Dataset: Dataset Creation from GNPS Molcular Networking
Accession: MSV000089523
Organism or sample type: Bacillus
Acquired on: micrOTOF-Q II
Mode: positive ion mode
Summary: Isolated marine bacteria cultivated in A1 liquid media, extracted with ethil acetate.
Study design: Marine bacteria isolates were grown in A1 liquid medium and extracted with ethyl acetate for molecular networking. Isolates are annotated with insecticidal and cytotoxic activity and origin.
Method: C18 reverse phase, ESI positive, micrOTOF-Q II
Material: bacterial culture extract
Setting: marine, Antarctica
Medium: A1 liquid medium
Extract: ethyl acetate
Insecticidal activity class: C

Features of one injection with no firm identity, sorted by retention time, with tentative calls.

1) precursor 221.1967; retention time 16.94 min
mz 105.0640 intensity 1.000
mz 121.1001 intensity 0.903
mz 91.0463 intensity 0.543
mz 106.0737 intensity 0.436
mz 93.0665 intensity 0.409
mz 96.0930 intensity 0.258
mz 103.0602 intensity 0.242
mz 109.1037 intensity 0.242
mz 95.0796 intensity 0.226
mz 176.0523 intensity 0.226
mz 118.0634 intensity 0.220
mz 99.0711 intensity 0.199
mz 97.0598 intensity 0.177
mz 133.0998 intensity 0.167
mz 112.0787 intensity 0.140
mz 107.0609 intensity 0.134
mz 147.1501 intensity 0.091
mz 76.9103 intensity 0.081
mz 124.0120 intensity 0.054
Fragments with one fitting formula: 147.1501 C7H19N2O+, 105.0640 C3H9N2O2+. No formula scored well. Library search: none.

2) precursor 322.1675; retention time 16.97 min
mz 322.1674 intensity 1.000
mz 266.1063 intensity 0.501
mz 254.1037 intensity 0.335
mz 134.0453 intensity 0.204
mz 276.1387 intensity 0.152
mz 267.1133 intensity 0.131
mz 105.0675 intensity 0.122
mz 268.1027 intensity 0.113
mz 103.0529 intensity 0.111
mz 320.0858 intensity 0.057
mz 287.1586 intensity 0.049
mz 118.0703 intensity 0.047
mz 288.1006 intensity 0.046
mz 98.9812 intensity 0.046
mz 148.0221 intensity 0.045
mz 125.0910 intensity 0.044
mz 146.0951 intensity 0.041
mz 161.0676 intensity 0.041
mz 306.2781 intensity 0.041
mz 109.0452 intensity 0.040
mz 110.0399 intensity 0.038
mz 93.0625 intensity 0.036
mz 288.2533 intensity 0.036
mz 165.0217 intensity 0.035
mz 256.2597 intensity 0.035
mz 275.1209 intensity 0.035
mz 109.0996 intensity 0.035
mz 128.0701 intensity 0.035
Mass differences fit C5H8 to 254.1037. Ranked ion formulas (unconfirmed): C14H28NO5S+ 0.11. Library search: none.

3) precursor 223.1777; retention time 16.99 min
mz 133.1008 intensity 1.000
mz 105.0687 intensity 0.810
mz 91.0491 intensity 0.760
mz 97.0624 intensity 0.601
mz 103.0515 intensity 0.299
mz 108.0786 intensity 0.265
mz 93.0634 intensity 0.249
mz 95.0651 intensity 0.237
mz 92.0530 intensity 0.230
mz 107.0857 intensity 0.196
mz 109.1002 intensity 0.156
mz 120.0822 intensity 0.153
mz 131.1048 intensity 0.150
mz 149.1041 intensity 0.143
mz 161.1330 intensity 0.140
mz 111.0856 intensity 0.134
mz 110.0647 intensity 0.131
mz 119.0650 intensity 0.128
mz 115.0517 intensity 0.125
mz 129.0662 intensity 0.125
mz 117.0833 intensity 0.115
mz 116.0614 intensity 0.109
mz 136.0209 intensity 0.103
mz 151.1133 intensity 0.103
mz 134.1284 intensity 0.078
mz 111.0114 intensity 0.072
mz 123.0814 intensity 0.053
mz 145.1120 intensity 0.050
Fragments with one fitting formula: 134.1284 C5H16N3O+. No formula scored well. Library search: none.

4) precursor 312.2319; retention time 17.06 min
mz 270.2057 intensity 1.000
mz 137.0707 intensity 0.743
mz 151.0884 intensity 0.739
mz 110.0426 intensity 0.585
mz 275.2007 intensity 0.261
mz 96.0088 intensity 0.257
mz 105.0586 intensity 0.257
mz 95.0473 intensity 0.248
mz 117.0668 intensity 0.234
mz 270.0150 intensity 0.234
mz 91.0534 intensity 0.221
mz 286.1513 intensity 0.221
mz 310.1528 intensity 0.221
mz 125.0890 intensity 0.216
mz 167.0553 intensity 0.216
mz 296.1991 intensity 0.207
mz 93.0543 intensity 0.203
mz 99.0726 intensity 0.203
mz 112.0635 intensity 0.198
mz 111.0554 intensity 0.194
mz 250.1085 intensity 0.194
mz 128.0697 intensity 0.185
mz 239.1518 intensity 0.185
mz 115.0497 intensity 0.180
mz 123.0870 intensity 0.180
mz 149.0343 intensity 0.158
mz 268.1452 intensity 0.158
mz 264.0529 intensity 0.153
Fragments with one fitting formula: 111.0554 C5H7N2O+, 96.0088 C4H2NO2+. No formula scored well. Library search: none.

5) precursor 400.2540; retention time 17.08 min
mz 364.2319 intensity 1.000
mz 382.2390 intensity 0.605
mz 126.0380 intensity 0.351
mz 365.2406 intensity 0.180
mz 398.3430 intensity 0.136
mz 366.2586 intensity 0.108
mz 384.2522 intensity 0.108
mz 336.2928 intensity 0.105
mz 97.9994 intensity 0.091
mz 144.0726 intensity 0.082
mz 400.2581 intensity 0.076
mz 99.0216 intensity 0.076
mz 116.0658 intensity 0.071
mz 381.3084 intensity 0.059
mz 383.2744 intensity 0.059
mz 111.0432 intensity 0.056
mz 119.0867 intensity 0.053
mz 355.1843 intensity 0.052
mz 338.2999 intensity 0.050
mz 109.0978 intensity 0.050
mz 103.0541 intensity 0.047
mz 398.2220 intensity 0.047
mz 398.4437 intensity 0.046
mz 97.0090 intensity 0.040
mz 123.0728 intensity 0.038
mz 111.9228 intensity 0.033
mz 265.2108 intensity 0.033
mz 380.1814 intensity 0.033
Mass differences fit H2O to 382.2390, 2 H2O to 364.2319. Ranked ion formulas (unconfirmed): C21H38NO4S+ 0.10. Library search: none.

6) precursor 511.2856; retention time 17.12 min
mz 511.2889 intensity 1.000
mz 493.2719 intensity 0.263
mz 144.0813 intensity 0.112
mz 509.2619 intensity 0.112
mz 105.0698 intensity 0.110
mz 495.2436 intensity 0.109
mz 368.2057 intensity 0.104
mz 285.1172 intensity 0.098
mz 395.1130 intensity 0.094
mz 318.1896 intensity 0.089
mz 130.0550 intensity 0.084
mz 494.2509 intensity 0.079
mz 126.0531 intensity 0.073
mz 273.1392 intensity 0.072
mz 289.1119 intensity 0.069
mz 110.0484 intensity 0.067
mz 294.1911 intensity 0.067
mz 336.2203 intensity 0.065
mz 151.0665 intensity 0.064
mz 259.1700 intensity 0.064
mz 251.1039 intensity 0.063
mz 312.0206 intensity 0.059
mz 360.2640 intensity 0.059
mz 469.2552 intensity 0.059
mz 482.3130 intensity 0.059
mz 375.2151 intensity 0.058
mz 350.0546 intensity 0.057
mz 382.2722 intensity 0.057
Mass differences fit H2O to 493.2719. Ranked ion formulas (unconfirmed): C26H43N2O6S+ 0.14. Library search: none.

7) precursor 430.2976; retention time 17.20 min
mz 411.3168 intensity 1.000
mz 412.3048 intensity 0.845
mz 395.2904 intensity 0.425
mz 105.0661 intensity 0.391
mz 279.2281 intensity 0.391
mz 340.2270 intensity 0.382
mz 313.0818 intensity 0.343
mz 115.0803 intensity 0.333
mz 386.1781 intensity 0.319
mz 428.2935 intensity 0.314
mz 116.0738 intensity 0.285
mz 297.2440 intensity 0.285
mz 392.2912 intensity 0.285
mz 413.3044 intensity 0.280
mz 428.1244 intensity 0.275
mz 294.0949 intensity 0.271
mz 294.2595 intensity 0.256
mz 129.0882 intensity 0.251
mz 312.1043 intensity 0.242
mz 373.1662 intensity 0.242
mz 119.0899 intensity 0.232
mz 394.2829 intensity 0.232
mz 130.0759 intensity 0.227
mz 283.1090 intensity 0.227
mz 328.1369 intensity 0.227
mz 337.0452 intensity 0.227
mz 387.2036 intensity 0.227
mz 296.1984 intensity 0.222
Tentative composition C26H40NO4+. A better scan would help confirm this. Much of the strong signal is not assigned to this ion.

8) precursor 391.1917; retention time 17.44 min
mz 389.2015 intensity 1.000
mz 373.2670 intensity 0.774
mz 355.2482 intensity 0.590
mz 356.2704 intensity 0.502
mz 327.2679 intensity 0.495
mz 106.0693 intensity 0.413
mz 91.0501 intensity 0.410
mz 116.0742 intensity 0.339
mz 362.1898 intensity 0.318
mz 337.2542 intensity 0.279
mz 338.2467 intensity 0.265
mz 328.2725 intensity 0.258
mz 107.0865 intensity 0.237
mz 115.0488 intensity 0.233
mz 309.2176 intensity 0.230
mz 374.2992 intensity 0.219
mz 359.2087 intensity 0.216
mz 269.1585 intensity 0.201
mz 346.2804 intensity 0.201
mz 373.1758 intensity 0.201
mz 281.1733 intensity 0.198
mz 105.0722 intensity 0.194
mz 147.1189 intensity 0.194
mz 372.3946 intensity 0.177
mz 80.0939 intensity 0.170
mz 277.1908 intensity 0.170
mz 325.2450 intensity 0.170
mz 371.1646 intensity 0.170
Mass differences fit H2O to 373.1758. Fragments with one fitting formula: 107.0865 C8H11+. No formula scored well. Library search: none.
